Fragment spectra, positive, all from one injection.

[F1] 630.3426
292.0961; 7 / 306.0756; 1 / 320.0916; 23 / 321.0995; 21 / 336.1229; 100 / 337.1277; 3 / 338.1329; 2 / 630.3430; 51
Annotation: Tentative formulas, best first: C38H48NO7+ (95% of fragment height). Top candidate: [M+H]+ of C38H47NO7. If C38H48NO7+: main product ions: 336.1229 C20H18NO4+, 320.0916 C19H14NO4+, 292.0961 C18H14NO3+. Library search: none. Energy setting: 27.5.

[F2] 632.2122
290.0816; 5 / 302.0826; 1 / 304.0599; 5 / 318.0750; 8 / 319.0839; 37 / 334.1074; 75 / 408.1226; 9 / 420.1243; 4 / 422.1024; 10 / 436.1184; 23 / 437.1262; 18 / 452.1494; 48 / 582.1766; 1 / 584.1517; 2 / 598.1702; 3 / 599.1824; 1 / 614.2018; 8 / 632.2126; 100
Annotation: Mass differences fit H2O to 614.2018, C6H12O6 to 452.1494. Tentative formulas, best first: C34H34NO11+ (96% of fragment height). If C34H34NO11+: assigned ions: 614.2018 C34H32NO10+, 598.1702 C33H28NO10+, 452.1494 C28H22NO5+, 436.1184 C27H18NO5+, 422.1024 C26H16NO5+, 420.1243 C27H18NO4+, 408.1226 C26H18NO4+, 334.1074 C20H16NO4+, 318.0750 C19H12NO4+, 304.0599 C18H10NO4+, 290.0816 C18H12NO3+. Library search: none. Energy setting: 27.5.

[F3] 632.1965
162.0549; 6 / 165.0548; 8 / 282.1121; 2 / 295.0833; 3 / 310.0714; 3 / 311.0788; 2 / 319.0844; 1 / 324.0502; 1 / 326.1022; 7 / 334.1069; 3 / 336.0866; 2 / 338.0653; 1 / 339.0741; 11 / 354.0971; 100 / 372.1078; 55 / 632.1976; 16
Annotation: Tentative formulas, best first: C30H34NO14+ (100% of fragment height). Top candidate: [M+NH4]+ of C30H30O14. If C30H34NO14+: fragment formulas: 372.1078 C19H18NO7+, 354.0971 C19H16NO6+, 326.1022 C18H16NO5+, 165.0548 C9H9O3+, 162.0549 C9H8NO2+. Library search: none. Energy setting: 27.5.

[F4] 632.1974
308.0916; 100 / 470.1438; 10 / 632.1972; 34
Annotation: Tentative composition C30H34NO14+. Confidence 0.83. Energy setting: 27.5.
Annotated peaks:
- 632.1972 precursor
- 470.1438 C24H24NO9+
- 308.0916 C18H14NO4+

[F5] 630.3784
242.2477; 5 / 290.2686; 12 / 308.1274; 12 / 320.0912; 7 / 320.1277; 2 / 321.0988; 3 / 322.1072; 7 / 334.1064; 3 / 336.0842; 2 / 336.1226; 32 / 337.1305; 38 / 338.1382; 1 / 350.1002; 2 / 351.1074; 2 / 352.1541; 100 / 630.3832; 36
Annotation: Tentative formulas, best first: C39H52NO6+ (91% of fragment height). If C39H52NO6+: fragment formulas: 352.1541 C21H22NO4+, 336.1226 C20H18NO4+, 322.1072 C19H16NO4+, 320.0912 C19H14NO4+, 308.1274 C19H18NO3+, 290.2686 C16H36NO3+, 242.2477 C15H32NO+. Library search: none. Energy setting: 27.5.

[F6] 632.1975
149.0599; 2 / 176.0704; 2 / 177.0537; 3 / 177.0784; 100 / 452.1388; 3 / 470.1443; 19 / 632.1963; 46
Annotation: Mass differences fit C6H10O5 to 470.1443. Tentative formulas, best first: C30H34NO14+ (91% of fragment height). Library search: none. Energy setting: 27.5.

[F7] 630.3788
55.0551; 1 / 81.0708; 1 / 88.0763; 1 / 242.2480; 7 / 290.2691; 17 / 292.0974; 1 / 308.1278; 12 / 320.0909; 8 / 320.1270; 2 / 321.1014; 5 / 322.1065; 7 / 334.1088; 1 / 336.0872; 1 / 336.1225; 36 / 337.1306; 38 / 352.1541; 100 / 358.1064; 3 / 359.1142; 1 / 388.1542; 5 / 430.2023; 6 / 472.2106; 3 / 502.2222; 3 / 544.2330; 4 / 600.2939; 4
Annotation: Tentative formulas, best first: C39H52NO6+ (89% of fragment height). If C39H52NO6+: assigned ions: 430.2023 C27H28NO4+, 388.1542 C24H22NO4+, 352.1541 C21H22NO4+, 336.1225 C20H18NO4+, 322.1065 C19H16NO4+, 320.0909 C19H14NO4+, 308.1278 C19H18NO3+, 290.2691 C16H36NO3+, 242.2480 C15H32NO+. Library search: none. Energy setting: 27.5.

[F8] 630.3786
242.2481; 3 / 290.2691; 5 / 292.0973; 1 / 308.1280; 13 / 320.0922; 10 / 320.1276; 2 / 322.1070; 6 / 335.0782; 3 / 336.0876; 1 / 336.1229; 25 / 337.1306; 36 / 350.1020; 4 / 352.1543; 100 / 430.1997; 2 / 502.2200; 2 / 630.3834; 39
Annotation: Tentative formulas, best first: C39H52NO6+ (94% of fragment height). If C39H52NO6+: main product ions: 352.1543 C21H22NO4+, 336.1229 C20H18NO4+, 322.1070 C19H16NO4+, 320.0922 C19H14NO4+, 308.1280 C19H18NO3+, 290.2691 C16H36NO3+. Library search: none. Energy setting: 27.5.

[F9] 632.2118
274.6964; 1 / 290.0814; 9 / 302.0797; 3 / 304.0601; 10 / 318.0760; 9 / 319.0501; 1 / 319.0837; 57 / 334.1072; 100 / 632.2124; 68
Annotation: Tentative formulas, best first: C34H34NO11+ (93% of fragment height). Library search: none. Energy setting: 27.5.

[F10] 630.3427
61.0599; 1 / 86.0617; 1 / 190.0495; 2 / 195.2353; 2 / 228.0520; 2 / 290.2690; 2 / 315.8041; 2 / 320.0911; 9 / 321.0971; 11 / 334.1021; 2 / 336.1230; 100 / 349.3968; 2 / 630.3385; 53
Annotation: Tentative formulas, best first: C38H48NO7+ (69% of fragment height). Top candidate: [M+H]+ of C38H47NO7. If C38H48NO7+: peaks explained: 336.1230 C20H18NO4+, 321.0971 C16H17O7+, 320.0911 C19H14NO4+. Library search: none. Energy setting: 27.5.

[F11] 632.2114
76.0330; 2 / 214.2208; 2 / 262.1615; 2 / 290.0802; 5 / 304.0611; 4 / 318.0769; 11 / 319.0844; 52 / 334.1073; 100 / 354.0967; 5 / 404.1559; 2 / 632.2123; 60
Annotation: Tentative formulas, best first: C34H34NO11+ (86% of fragment height). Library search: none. Energy setting: 27.5.

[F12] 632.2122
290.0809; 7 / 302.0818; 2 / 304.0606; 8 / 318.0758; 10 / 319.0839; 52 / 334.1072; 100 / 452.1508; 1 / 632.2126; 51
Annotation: Tentative formulas, best first: C34H34NO11+ (100% of fragment height). If C34H34NO11+: fragments: 334.1072 C20H16NO4+, 318.0758 C19H12NO4+, 304.0606 C18H10NO4+, 290.0809 C18H12NO3+. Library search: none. Energy setting: 27.5.

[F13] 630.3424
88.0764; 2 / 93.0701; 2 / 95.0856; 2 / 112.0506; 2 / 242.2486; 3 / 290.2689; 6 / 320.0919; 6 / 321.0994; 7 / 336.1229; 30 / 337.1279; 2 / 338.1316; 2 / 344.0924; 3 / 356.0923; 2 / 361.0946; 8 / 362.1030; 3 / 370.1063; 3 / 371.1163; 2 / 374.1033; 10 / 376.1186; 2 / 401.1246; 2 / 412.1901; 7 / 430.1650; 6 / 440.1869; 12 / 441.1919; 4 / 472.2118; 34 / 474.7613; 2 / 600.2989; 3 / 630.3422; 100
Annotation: Tentative formulas, best first: C38H48NO7+ (97% of fragment height). Top candidate: [M+H]+ of C38H47NO7. If C38H48NO7+: main product ions: 472.2118 C29H30NO5+, 440.1869 C28H26NO4+, 430.1650 C26H24NO5+, 412.1901 C27H26NO3+, 376.1186 C22H18NO5+, 374.1033 C22H16NO5+, 370.1063 C23H16NO4+, 362.1030 C21H16NO5+, 356.0923 C22H14NO4+, 344.0924 C21H14NO4+, 336.1229 C20H18NO4+, 320.0919 C19H14NO4+, 290.2689 C16H36NO3+, 242.2486 C15H32NO+, 95.0856 C7H11+, 93.0701 C7H9+, 88.0764 C4H10NO+. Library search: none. Energy setting: 27.5.

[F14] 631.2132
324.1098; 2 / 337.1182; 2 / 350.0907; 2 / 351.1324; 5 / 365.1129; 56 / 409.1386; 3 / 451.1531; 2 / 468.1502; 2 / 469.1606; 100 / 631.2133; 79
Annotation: Mass differences fit C6H10O5 to 469.1606. Tentative formulas, best first: C30H35N2O13+ (100% of fragment height). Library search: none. Energy setting: 27.5.

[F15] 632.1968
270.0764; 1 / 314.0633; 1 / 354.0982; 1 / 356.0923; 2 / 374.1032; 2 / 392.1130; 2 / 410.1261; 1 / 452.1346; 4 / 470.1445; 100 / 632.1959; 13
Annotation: Tentative composition C30H34NO14+. Confidence 0.73. Energy setting: 27.5.
Annotated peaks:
- 632.1959 precursor
- 470.1445 C24H24NO9+

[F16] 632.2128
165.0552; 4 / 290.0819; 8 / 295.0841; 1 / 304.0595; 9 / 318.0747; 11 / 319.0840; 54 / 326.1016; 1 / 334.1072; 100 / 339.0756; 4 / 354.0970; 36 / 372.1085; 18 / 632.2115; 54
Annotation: Tentative formulas, best first: C34H34NO11+ (96% of fragment height). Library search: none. Energy setting: 27.5.

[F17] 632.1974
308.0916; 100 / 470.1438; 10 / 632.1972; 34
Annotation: Tentative composition C30H34NO14+. Confidence 0.83. Energy setting: 27.5.
Annotated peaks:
- 632.1972 precursor
- 470.1438 C24H24NO9+
- 308.0916 C18H14NO4+

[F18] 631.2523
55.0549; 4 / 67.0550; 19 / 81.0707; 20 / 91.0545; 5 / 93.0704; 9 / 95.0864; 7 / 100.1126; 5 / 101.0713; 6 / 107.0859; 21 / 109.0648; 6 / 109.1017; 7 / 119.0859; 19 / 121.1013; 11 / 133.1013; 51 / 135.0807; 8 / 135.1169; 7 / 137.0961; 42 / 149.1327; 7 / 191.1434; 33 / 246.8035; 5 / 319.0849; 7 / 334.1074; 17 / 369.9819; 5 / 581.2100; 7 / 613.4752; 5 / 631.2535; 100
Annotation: Low-mass fragments fit 149.1327 C11H17+, 137.0961 C9H13O+, 135.1169 C10H15+, 135.0807 C9H11O+, 133.1013 C10H13+, 121.1013 C9H13+, 119.0859 C9H11+, 109.1017 C8H13+, 109.0648 C7H9O+, 107.0859 C8H11+, 101.0713 C4H9N2O+, 100.1126 C6H14N+, 93.0704 C7H9+, 91.0545 C7H7+, 55.0549 C4H7+. Formula: undetermined. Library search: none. Energy setting: 27.5.

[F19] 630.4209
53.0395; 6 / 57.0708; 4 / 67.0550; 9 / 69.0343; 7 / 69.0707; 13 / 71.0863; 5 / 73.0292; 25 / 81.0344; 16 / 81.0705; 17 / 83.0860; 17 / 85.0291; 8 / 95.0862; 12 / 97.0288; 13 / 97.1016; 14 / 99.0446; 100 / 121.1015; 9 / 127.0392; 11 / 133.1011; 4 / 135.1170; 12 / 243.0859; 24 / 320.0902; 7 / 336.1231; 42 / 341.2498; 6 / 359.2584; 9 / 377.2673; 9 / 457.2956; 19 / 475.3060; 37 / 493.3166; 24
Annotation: Ion C33H60NO10+, likely [M+NH4]+ of C33H56O10; structure open. Confidence 0.85. Energy setting: 27.5.
Annotated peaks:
- 377.2673 C23H37O4+
- 243.0859 C11H15O6+
- 135.1170 C10H15+
- 133.1011 C10H13+
- 127.0392 C6H7O3+
- 121.1015 C9H13+
- 99.0446 C5H7O2+
- 97.1016 C7H13+
- 97.0288 C5H5O2+
- 95.0862 C7H11+
- 85.0291 C4H5O2+
- 83.0860 C6H11+
- 81.0705 C6H9+
- 81.0344 C5H5O+
- 73.0292 C3H5O2+
- 71.0863 C5H11+
- 69.0707 C5H9+
- 69.0343 C4H5O+
- 67.0550 C5H7+
- 57.0708 C4H9+
- 53.0395 C4H5+

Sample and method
Species named by the depositors: Coptis chinensis
Mass spectrometer: Q Exactive
Data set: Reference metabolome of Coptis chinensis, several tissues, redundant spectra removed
